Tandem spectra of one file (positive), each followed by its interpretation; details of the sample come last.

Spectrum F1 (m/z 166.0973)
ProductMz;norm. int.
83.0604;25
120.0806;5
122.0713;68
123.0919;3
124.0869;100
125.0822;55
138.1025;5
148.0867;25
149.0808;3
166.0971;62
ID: Likely formula C8H11N3O ([M+H]+, ion C8H12N3O+). RT = 4.8 min.
Candidates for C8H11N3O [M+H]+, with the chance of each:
- N-[(2-methylpyrimidin-4-yl)methyl]acetamide, CC(=O)NCc1ccnc(C)n1 5%
- CC(=O)Cc1cnc(C)nc1N (in silico) 5%
- Cc1ncc(CCC=O)c(N)n1 (in silico) 3%
- not listed 87%
Peaks:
- 166.0971 precursor
- 148.0867 C8H10N3+ loss of H2O
- 138.1025 C7H12N3+ loss of CO
- 124.0869 C6H10N3+ loss of C2H2O
- 122.0713 C6H8N3+ loss of C2H4O
- 83.0604 C4H7N2+ loss of C4H5NO

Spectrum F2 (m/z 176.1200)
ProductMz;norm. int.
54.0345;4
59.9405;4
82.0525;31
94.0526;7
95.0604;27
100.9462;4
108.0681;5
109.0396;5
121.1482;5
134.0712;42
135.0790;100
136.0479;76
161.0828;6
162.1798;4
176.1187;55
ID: Likely formula C10H13N3 ([M+H]+, ion C10H14N3+). RT = 5.2 min.
Peaks:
- 176.1187 precursor
- 135.0790 C7H9N3+•
- 134.0712 C7H8N3+ loss of C3H6
- 95.0604 C5H7N2+ loss of C5H7N

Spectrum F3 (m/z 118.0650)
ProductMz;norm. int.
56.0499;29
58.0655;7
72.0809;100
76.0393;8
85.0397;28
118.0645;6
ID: The ion is C8H8N+. This scan alone may not settle the call. Much of the strong signal is not assigned to this ion. RT = 5.2 min

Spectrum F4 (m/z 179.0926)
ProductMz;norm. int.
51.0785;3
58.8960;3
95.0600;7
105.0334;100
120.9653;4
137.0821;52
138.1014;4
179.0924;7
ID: Best ion formula, uncertain: C8H11N4O+. RT = 4.6 min.
Peaks:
- 179.0924 precursor
- 137.0821 C6H9N4+ loss of C2H2O
- 95.0600 C5H7N2+ loss of C3H4N2O

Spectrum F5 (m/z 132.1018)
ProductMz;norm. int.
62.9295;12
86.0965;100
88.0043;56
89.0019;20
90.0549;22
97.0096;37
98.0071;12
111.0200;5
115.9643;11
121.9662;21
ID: Likely formula C6H13NO2 ([M+H]+, ion C6H14NO2+). Much of the strong signal is not assigned to this ion. RT = 5.3 min

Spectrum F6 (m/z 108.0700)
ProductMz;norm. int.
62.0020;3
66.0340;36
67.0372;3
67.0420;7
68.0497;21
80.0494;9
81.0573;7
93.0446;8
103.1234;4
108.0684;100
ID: Fragments with one fitting formula: 93.0446 C5H5N2+, 80.0494 C5H6N+, 68.0497 C4H6N+, 66.0340 C4H4N+. Formula: undetermined. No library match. RT = 4.9 min

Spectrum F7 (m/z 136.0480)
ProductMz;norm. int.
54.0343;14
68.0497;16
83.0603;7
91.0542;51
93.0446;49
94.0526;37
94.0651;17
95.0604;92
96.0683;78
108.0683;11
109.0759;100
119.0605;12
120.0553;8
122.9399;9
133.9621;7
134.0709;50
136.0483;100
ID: Fragments with one fitting formula: 83.0603 C4H7N2+, 68.0497 C4H6N+, 54.0343 C3H4N+. Formula: undetermined. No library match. RT = 5.4 min

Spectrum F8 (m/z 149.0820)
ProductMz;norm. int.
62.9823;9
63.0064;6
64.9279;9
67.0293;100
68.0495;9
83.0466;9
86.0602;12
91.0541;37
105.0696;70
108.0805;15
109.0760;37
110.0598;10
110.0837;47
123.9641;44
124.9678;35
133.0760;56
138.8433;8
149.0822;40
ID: The ion is C7H9N4+. RT = 4.6 min

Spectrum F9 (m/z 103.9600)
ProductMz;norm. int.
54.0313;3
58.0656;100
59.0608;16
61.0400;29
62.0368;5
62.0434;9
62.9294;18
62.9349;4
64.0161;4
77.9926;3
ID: Formula: undetermined. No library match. RT = 5.3 min

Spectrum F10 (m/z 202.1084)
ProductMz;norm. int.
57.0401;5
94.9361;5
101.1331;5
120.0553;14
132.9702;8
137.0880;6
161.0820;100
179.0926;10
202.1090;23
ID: The ion is C10H12N5+. This scan alone may not settle the call. RT = 5.2 min.
Peaks:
- 202.1090 precursor
- 161.0820 C8H9N4+ loss of C2H3N
- 120.0553 C6H6N3+ loss of C4H6N2

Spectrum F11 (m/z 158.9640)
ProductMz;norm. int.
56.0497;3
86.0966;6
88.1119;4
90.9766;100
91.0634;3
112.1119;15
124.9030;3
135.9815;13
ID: Likely inorganic or metal-containing ion. RT = 5.4 min

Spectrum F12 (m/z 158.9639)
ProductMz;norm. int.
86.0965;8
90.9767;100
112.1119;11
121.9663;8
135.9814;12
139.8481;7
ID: Likely inorganic or metal-containing ion. RT = 4.9 min

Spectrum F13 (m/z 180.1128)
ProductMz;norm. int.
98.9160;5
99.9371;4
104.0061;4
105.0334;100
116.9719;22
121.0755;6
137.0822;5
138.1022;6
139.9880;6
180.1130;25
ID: Likely formula C9H13N3O ([M+H]+, ion C9H14N3O+). RT = 5.1 min.
Peaks:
- 180.1130 precursor
- 138.1022 C7H12N3+ loss of C2H2O
- 121.0755 C7H9N2+ loss of C2H5NO
- 105.0334 C7H5O+ loss of C2H9N3

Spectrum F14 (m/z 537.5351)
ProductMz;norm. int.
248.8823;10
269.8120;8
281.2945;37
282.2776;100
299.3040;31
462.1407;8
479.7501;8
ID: The ion is C34H69N2O2+. This scan alone may not settle the call. RT = 5.5 min

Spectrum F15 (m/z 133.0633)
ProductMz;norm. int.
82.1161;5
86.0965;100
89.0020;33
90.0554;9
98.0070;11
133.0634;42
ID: Formula: undetermined. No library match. RT = 5.2 min

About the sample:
Acquired on: Q Exactive
Method: C18 RP-UHPLC positive mode, Q Exactive
Run type: blank
Title: SEED Grants - - Urine
Accession: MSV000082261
